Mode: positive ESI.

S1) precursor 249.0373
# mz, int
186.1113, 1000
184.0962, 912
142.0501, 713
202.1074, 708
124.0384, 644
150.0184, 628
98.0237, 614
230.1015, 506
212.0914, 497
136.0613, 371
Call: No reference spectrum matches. No confident formula. Small ions: 142.0501 C6H8NO3+, 98.0237 C4H4NO2+. Elutes at 19 s.

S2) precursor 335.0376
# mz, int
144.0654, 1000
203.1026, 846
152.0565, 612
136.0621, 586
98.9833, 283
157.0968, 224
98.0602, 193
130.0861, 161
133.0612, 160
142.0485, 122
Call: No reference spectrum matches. No confident formula. Small ions: 144.0654 C6H10NO3+, 130.0861 C6H12NO2+, 98.0602 C5H8NO+. Elutes at 19 s.

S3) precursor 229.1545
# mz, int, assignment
142.0863, 1000, C7H12NO2+
229.1551, 699, C11H21N2O3+ (precursor)
124.0406, 201, 
70.0662, 161, 
114.0547, 159, C5H8NO2+
182.0264, 112, 
98.0604, 103, C5H8NO+
167.0672, 77, 
124.0770, 73, 
98.9761, 64, 
Call: [M]+ of C11H21N2O3; best candidate, uncertain: Tmap, CC(C(=O)N1CCCC1C(=O)[O-])[N+](C)(C)C. A better scan would help confirm this. Estimated probability 0.63. Elutes at 26 s.
Candidates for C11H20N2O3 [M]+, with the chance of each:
  Tmap, CC(C(=O)N1CCCC1C(=O)[O-])[N+](C)(C)C, p=0.63
  not listed, p=0.37

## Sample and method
Sample origin: Malus domestica
Acquired on: maXis
Study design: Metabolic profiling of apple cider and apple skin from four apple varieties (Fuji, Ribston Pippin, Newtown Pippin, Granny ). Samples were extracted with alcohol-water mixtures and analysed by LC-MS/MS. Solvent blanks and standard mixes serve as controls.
Run details: material: apple cider; strain: Granny
